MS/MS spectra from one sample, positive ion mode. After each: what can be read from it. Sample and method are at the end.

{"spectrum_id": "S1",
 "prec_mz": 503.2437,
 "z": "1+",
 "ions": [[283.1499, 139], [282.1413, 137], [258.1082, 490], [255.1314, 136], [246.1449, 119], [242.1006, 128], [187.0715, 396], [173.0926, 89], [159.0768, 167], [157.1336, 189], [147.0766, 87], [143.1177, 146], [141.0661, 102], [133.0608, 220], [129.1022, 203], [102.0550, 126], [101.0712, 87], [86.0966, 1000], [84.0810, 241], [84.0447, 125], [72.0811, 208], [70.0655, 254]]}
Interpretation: Ion C20H35N6O9+, likely [M+H]+ of C20H34N6O9; structure open. A better scan would help confirm this. Estimated probability 0.72. Observed at 0.7 min.
Fragment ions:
  70.0655: C4H8N+
  72.0811: C4H10N+
  84.0447: C4H6NO+
  84.0810: C5H10N+
  86.0966: C5H12N+
  101.0712: C4H9N2O+
  102.0550: C4H8NO2+
  133.0608: C4H9N2O3+
  141.0661: C6H9N2O2+
  143.1177: C7H15N2O+
  147.0766: C5H11N2O3+
  157.1336: C8H17N2O+
  159.0768: C6H11N2O3+
  173.0926: C7H13N2O3+
  187.0715: C7H11N2O4+
  246.1449: C10H20N3O4+
  258.1082: C10H16N3O5+
  282.1413: C8H20N5O6+

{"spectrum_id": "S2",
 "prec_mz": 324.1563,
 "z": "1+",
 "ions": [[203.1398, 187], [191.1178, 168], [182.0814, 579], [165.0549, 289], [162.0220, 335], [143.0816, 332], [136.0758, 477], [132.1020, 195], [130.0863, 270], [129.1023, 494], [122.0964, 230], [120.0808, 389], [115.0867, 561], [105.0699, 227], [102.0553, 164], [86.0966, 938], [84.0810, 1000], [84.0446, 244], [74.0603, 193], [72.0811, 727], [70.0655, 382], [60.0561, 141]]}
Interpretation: Tentative formulas, best first: C15H22N3O5+, score 0.17. Low-mass fragments fit 143.0816 C6H11N2O2+, 122.0964 C8H12N+, 115.0867 C5H11N2O+, 105.0699 C8H9+, 102.0553 C4H8NO2+, 86.0966 C5H12N+, 84.0810 C5H10N+, 84.0446 C4H6NO+, 74.0603 C3H8NO+, 72.0811 C4H10N+, 70.0655 C4H8N+. Possible markers: 86.0966 (leucine or isoleucine immonium), 84.0810 (lysine or pipecolate immonium), 84.0446 (glutamate or glutamine fragment). Observed at 0.7 min.

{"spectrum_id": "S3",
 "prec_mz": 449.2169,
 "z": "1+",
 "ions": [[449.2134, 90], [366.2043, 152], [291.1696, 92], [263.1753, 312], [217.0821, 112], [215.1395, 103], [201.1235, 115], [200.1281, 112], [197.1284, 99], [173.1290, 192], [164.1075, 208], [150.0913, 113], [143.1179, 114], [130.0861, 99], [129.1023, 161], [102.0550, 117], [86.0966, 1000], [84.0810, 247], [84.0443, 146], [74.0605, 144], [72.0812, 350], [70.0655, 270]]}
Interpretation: Low-mass fragments fit 102.0550 C4H8NO2+, 86.0966 C5H12N+, 84.0810 C5H10N+, 84.0443 C4H6NO+, 74.0605 C3H8NO+, 72.0812 C4H10N+, 70.0655 C4H8N+. Possible markers: 86.0966 (leucine or isoleucine immonium), 84.0810 (lysine or pipecolate immonium), 70.0655 (proline immonium). Observed at 0.7 min.

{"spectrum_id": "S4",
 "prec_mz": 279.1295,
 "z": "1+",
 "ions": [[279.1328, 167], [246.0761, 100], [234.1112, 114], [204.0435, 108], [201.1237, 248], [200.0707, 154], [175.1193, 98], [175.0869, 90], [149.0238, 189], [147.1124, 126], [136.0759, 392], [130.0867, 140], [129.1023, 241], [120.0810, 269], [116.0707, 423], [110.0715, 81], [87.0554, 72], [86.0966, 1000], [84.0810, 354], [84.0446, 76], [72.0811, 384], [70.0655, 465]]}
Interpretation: Tentative formulas, best first: C9H19N4O6+, score 0.23. Low-mass fragments fit 147.1124 C6H15N2O2+, 116.0707 C5H10NO2+, 87.0554 C3H7N2O+, 86.0966 C5H12N+, 84.0810 C5H10N+, 84.0446 C4H6NO+, 72.0811 C4H10N+, 70.0655 C4H8N+. Possible markers: 86.0966 (leucine or isoleucine immonium), 84.0810 (lysine or pipecolate immonium), 70.0655 (proline immonium). Observed at 0.9 min.

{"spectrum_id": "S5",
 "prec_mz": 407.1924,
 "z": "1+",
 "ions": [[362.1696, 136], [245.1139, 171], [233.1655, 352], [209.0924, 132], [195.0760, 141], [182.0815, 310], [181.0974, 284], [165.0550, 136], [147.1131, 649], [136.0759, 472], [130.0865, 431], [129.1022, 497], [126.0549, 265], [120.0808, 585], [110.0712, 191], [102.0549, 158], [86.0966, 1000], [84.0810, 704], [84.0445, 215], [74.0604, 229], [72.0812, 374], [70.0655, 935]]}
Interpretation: Tentative formulas, best first: C19H27N4O6+, score 0.51. If right, neutral C19H26N4O6, [M+H]+. If C19H27N4O6+: assigned ions: 362.1696 C18H24N3O5+, 245.1139 C10H17N2O5+, 233.1655 C14H21N2O+, 209.0924 C10H13N2O3+, 195.0760 C9H11N2O3+, 182.0815 C9H12NO3+, 181.0974 C9H13N2O2+, 165.0550 C9H9O3+, 147.1131 C6H15N2O2+, 136.0759 C8H10NO+, 130.0865 C6H12NO2+, 126.0549 C6H8NO2+, 110.0712 C5H8N3+, 102.0549 C4H8NO2+, 86.0966 C5H12N+, 84.0810 C5H10N+, 84.0445 C4H6NO+, 74.0604 C3H8NO+, 72.0812 C4H10N+, 70.0655 C4H8N+. Precursor loses CH3NO to 362.1696. Observed at 0.9 min.

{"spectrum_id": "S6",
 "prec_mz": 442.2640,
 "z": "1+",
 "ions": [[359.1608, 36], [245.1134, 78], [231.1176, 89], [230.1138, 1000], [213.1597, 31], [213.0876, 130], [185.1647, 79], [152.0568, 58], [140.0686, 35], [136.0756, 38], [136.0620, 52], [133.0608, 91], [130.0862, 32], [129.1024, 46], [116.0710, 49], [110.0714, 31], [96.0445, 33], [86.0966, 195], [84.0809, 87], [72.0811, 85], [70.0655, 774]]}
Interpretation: Ion formula probably C20H36N5O6+. A better scan would help confirm this. Estimated probability 0.59. Observed at 0.9 min.
Fragment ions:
  70.0655: C4H8N+
  72.0811: C4H10N+
  84.0809: C5H10N+
  86.0966: C5H12N+
  116.0710: C5H10NO2+
  133.0608: C4H9N2O3+
  136.0620: C5H6N5+
  152.0568: C5H6N5O+
  185.1647: C10H21N2O+
  213.0876: C9H13N2O4+
  230.1138: C9H16N3O4+
  245.1134: C10H17N2O5+

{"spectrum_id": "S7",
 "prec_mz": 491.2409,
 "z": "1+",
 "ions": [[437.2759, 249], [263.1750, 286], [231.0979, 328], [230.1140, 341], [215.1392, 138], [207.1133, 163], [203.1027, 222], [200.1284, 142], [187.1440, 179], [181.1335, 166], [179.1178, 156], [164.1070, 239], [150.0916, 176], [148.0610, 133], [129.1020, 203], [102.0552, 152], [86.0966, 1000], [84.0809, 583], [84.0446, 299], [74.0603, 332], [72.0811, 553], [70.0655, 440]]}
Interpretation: Low-mass fragments fit 102.0552 C4H8NO2+, 86.0966 C5H12N+, 84.0809 C5H10N+, 84.0446 C4H6NO+, 74.0603 C3H8NO+, 72.0811 C4H10N+, 70.0655 C4H8N+. Possible markers: 86.0966 (leucine or isoleucine immonium), 84.0809 (lysine or pipecolate immonium), 84.0446 (glutamate or glutamine fragment). Observed at 0.9 min.

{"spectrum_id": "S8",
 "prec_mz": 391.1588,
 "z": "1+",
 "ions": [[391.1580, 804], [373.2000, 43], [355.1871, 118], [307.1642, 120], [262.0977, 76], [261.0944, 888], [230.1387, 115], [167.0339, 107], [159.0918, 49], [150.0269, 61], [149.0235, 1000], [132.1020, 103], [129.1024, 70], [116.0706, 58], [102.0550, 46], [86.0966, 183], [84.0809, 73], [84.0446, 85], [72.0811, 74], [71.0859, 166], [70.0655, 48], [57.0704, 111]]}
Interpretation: Low-mass fragments fit 116.0706 C5H10NO2+, 86.0966 C5H12N+, 84.0809 C5H10N+, 84.0446 C4H6NO+, 72.0811 C4H10N+, 71.0859 C5H11+, 57.0704 C4H9+. Possible markers: 86.0966 (leucine or isoleucine immonium). Observed at 1.2 min.

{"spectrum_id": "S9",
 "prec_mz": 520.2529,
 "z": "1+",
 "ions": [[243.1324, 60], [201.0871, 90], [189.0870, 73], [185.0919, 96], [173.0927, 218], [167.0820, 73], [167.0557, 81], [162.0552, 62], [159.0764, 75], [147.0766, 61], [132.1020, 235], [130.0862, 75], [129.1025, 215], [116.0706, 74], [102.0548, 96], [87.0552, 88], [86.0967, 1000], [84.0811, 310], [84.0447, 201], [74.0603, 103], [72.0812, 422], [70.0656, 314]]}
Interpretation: Low-mass fragments fit 159.0764 C6H11N2O3+, 147.0766 C5H11N2O3+, 116.0706 C5H10NO2+, 102.0548 C4H8NO2+, 87.0552 C3H7N2O+, 86.0967 C5H12N+, 84.0811 C5H10N+, 84.0447 C4H6NO+, 74.0603 C3H8NO+, 72.0812 C4H10N+, 70.0656 C4H8N+. Possible markers: 86.0967 (leucine or isoleucine immonium), 84.0811 (lysine or pipecolate immonium), 84.0447 (glutamate or glutamine fragment). Observed at 1.2 min.

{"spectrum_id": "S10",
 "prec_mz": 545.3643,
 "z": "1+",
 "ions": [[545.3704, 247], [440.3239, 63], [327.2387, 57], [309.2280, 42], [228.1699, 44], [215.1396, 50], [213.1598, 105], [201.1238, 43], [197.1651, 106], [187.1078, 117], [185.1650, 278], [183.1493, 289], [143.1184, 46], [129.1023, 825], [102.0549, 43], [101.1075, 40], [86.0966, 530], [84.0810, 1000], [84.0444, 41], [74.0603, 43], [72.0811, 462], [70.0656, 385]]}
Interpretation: Ion C25H49N6O7+, likely [M+H]+ of C25H48N6O7; structure open. Class: Carboxylic acids and derivatives. Estimated probability 0.81. Observed at 1.3 min.
Fragment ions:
  70.0656: C4H8N+
  72.0811: C4H10N+
  74.0603: C3H8NO+
  84.0444: C4H6NO+
  84.0810: C5H10N+
  86.0966: C5H12N+
  101.1075: C5H13N2+
  102.0549: C4H8NO2+
  143.1184: C7H15N2O+
  183.1493: C10H19N2O+
  185.1650: C10H21N2O+
  187.1078: C8H15N2O3+
  197.1651: C11H21N2O+
  201.1238: C9H17N2O3+
  213.1598: C11H21N2O2+
  215.1396: C10H19N2O3+
  228.1699: C11H22N3O2+
  327.2387: C16H31N4O3+
  440.3239: C22H42N5O4+
  545.3704: precursor
Chance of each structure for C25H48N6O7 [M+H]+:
  CCC(C)C(NC(=O)C(NC(=O)C(NC(=O)C(N)CCCCN)C(C)C)C(C)C)C(=O)NC(CO)C(=O)O (in silico) 0.09
  CC(C)CC(NC(=O)C(NC(=O)C(NC(=O)C(N)CCCCN)C(C)C)C(C)C)C(=O)NC(CO)C(=O)O (in silico) 0.03
  none of these 0.88

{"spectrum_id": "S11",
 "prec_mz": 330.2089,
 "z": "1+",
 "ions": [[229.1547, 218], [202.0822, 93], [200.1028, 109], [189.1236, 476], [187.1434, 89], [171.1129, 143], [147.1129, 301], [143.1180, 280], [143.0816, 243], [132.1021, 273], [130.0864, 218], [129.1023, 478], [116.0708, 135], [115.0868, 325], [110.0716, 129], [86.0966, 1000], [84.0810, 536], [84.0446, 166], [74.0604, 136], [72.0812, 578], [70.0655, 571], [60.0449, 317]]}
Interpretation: Tentative formulas, best first: C17H32NO3S+, score 0.09. Low-mass fragments fit 116.0708 C5H10NO2+, 115.0868 C5H11N2O+, 86.0966 C5H12N+, 84.0810 C5H10N+, 84.0446 C4H6NO+, 74.0604 C3H8NO+, 72.0812 C4H10N+, 70.0655 C4H8N+, 60.0449 C2H6NO+. Possible markers: 86.0966 (leucine or isoleucine immonium), 84.0810 (lysine or pipecolate immonium), 84.0446 (glutamate or glutamine fragment). Observed at 1.4 min.

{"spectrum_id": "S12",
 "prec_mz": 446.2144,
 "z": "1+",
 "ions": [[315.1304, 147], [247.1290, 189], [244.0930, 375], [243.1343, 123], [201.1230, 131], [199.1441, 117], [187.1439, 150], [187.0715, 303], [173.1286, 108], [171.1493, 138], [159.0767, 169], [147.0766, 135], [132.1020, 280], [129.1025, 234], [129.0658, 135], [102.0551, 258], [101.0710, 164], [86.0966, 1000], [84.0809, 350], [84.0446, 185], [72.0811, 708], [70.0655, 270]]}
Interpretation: Ion formula probably C19H32N3O9+. Another ion of the same compound would help confirm this. Estimated probability 0.52. Observed at 1.4 min.
Fragment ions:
  70.0655: C4H8N+
  72.0811: C4H10N+
  84.0446: C4H6NO+
  84.0809: C5H10N+
  86.0966: C5H12N+
  101.0710: C4H9N2O+
  102.0551: C4H8NO2+
  129.0658: C5H9N2O2+
  132.1020: C6H14NO2+
  147.0766: C5H11N2O3+
  159.0767: C6H11N2O3+
  171.1493: C9H19N2O+
  173.1286: C8H17N2O2+
  187.0715: C7H11N2O4+
  187.1439: C9H19N2O2+
  199.1441: C10H19N2O2+
  201.1230: C9H17N2O3+
  243.1343: C11H19N2O4+
  244.0930: C9H14N3O5+
  247.1290: C10H19N2O5+
  315.1304: C14H21NO7+•

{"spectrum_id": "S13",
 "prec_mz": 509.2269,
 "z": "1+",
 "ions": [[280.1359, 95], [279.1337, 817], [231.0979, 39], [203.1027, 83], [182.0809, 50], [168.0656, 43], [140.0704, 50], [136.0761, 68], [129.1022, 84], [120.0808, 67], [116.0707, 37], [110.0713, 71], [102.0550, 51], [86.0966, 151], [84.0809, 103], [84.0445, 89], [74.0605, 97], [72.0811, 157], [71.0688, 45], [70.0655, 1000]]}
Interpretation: Low-mass fragments fit 102.0550 C4H8NO2+, 86.0966 C5H12N+, 84.0809 C5H10N+, 84.0445 C4H6NO+, 74.0605 C3H8NO+, 72.0811 C4H10N+, 70.0655 C4H8N+. Possible markers: 86.0966 (leucine or isoleucine immonium), 70.0655 (proline immonium). Observed at 1.4 min.

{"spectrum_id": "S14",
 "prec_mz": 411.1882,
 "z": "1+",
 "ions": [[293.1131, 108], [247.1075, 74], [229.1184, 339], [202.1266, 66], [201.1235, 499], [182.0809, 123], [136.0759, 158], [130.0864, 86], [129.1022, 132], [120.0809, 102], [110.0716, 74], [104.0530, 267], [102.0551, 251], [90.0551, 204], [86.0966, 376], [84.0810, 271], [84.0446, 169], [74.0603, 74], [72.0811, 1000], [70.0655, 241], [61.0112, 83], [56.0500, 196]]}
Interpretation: Tentative formulas, best first: C18H27N4O7+, score 0.08. Low-mass fragments fit 102.0551 C4H8NO2+, 90.0551 C3H8NO2+, 86.0966 C5H12N+, 84.0810 C5H10N+, 84.0446 C4H6NO+, 74.0603 C3H8NO+, 72.0811 C4H10N+, 70.0655 C4H8N+, 56.0500 C3H6N+. Possible markers: 86.0966 (leucine or isoleucine immonium), 84.0810 (lysine or pipecolate immonium), 84.0446 (glutamate or glutamine fragment). Observed at 1.4 min.

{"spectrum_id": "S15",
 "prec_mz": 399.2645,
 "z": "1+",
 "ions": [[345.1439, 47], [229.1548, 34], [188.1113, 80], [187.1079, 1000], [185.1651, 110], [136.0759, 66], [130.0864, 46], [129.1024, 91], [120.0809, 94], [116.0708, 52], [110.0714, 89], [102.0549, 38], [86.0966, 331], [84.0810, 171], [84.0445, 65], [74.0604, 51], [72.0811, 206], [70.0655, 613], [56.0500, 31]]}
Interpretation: Tentative formulas, best first: C24H35N2O3+, score 0.35. Low-mass fragments fit 116.0708 C5H10NO2+, 86.0966 C5H12N+, 84.0810 C5H10N+, 84.0445 C4H6NO+, 74.0604 C3H8NO+, 72.0811 C4H10N+, 70.0655 C4H8N+. Possible markers: 86.0966 (leucine or isoleucine immonium), 84.0810 (lysine or pipecolate immonium), 70.0655 (proline immonium). Observed at 1.5 min.

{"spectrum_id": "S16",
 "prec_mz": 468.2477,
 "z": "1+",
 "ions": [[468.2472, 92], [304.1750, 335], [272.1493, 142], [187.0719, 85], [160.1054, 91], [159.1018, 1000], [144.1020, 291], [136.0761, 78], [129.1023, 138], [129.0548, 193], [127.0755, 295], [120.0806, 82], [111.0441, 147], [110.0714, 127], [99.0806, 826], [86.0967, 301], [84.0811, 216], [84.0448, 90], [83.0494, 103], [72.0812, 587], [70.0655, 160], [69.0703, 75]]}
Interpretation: Low-mass fragments fit 86.0967 C5H12N+, 84.0811 C5H10N+, 84.0448 C4H6NO+, 72.0812 C4H10N+, 70.0655 C4H8N+, 69.0703 C5H9+. Possible markers: 86.0967 (leucine or isoleucine immonium), 84.0811 (lysine or pipecolate immonium), 70.0655 (proline immonium). Observed at 1.5 min.

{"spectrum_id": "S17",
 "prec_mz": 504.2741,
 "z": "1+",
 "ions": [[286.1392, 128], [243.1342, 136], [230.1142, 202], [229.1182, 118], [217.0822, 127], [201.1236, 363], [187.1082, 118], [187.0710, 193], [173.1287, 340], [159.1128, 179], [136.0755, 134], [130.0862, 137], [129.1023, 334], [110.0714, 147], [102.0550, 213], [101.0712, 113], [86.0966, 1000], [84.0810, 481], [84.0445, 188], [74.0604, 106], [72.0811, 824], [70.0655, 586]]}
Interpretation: Low-mass fragments fit 102.0550 C4H8NO2+, 101.0712 C4H9N2O+, 86.0966 C5H12N+, 84.0810 C5H10N+, 84.0445 C4H6NO+, 74.0604 C3H8NO+, 72.0811 C4H10N+, 70.0655 C4H8N+. Possible markers: 86.0966 (leucine or isoleucine immonium), 84.0810 (lysine or pipecolate immonium), 84.0445 (glutamate or glutamine fragment). Observed at 1.6 min.

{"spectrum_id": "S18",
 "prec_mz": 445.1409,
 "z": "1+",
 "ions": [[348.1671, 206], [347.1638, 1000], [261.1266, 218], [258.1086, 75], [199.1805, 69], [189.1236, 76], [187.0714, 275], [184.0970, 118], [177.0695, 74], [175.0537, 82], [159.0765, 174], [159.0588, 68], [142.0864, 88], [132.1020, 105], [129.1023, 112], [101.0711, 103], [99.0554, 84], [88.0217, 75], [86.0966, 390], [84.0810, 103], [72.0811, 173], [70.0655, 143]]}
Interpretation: Ion formula probably C15H30N2O9PS+. Estimated probability 0.71. Observed at 1.6 min.
Fragment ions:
  70.0655: C4H8N+
  72.0811: C4H10N+
  84.0810: C5H10N+
  86.0966: C5H12N+
  88.0217: C3H6NS+
  99.0554: C4H7N2O+
  101.0711: C4H9N2O+
  132.1020: C6H14NO2+
  142.0864: C7H12NO2+
  159.0588: C6H11N2OS+
  159.0765: C6H11N2O3+
  184.0970: C9H14NO3+
  189.1236: C8H17N2O3+
  199.1805: C11H23N2O+
  347.1638: C15H27N2O5S+

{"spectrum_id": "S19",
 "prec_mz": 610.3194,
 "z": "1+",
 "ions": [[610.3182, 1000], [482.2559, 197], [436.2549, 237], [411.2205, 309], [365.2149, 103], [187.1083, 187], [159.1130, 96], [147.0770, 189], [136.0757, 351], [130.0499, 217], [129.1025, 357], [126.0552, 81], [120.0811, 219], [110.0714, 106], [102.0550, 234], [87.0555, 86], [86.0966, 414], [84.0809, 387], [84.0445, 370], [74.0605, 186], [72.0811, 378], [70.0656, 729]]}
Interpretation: Ion C25H45N7NaO9+, likely [M+Na]+ of C25H45N7O9; structure open. Another ion of the same compound would help confirm this. Estimated probability 0.70. Observed at 1.6 min.
Fragment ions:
  70.0656: C4H8N+
  72.0811: C4H10N+
  74.0605: C3H8NO+
  84.0445: C4H6NO+
  84.0809: C5H10N+
  86.0966: C5H12N+
  87.0555: C3H7N2O+
  102.0550: C4H8NO2+
  110.0714: C5H8N3+
  126.0552: C6H8NO2+
  130.0499: C5H8NO3+
  136.0757: C8H10NO+
  147.0770: C5H11N2O3+
  159.1130: C7H15N2O2+
  187.1083: C8H15N2O3+
  610.3182: precursor

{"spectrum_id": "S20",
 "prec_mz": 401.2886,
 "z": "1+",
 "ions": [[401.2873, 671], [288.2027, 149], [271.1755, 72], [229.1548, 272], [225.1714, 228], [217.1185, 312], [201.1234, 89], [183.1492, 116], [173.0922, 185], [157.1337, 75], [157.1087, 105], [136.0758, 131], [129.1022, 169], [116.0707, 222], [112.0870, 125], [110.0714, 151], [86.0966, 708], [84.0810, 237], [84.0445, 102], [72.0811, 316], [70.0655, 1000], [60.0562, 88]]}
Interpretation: Ion C18H37N6O4+, likely [M+H]+ of C18H36N6O4; structure open. Class: Polypeptides. Estimated probability 0.95. Observed at 1.6 min.
Fragment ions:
  70.0655: C4H8N+
  72.0811: C4H10N+
  84.0445: C4H6NO+
  84.0810: C5H10N+
  86.0966: C5H12N+
  110.0714: C5H8N3+
  112.0870: C5H10N3+
  116.0707: C5H10NO2+
  136.0758: C8H10NO+
  157.1087: C6H13N4O+
  157.1337: C8H17N2O+
  173.0922: C7H13N2O3+
  183.1492: C10H19N2O+
  201.1234: C9H17N2O3+
  225.1714: C11H21N4O+
  229.1548: C11H21N2O3+
  271.1755: C12H23N4O3+
  288.2027: C12H26N5O3+
  401.2873: precursor
Chance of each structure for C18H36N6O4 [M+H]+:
  Arg-Ile-Ile, CCC(C)C(NC(=O)C(NC(=O)C(N)CCCN=C(N)N)C(C)CC)C(=O)O 0.08
  Arg-Ile-Leu, CCC(C)C(NC(=O)C(N)CCCN=C(N)N)C(=O)NC(CC(C)C)C(=O)O 0.04
  Arg-Leu-Ile, CCC(C)C(NC(=O)C(CC(C)C)NC(=O)C(N)CCCN=C(N)N)C(=O)O 0.04
  none of these 0.84

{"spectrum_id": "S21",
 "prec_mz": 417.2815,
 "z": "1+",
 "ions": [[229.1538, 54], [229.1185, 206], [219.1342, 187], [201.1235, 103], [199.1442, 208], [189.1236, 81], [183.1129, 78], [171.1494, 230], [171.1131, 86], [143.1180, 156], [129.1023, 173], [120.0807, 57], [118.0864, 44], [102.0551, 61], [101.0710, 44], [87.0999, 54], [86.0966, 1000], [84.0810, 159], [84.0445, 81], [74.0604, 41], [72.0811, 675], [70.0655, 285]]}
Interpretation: Low-mass fragments fit 102.0551 C4H8NO2+, 86.0966 C5H12N+, 84.0810 C5H10N+, 84.0445 C4H6NO+, 72.0811 C4H10N+, 70.0655 C4H8N+. Possible markers: 86.0966 (leucine or isoleucine immonium), 84.0810 (lysine or pipecolate immonium), 70.0655 (proline immonium). Observed at 1.7 min.

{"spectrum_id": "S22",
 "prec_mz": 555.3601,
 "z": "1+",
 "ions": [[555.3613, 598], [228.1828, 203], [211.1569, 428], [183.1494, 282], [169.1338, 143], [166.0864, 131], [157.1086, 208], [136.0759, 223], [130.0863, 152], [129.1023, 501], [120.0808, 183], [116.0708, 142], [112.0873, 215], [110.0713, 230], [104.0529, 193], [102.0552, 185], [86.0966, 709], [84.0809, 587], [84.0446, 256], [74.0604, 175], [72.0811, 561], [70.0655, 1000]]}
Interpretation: Ion formula probably C25H47N8O6+. Estimated probability 0.87. Observed at 1.7 min.
Fragment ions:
  70.0655: C4H8N+
  72.0811: C4H10N+
  74.0604: C3H8NO+
  84.0446: C4H6NO+
  84.0809: C5H10N+
  86.0966: C5H12N+
  102.0552: C4H8NO2+
  110.0713: C5H8N3+
  112.0873: C5H10N3+
  116.0708: C5H10NO2+
  130.0863: C6H12NO2+
  136.0759: C8H10NO+
  157.1086: C6H13N4O+
  166.0864: C9H12NO2+
  169.1338: C9H17N2O+
  183.1494: C10H19N2O+
  228.1828: C10H22N5O+
  555.3613: precursor

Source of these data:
Source: Mus musculus
Mass spectrometer: QExactive
Time: 2 weeks
Material: feces
Strain: DBA/2J
Title: Mouse Paroxetine administration
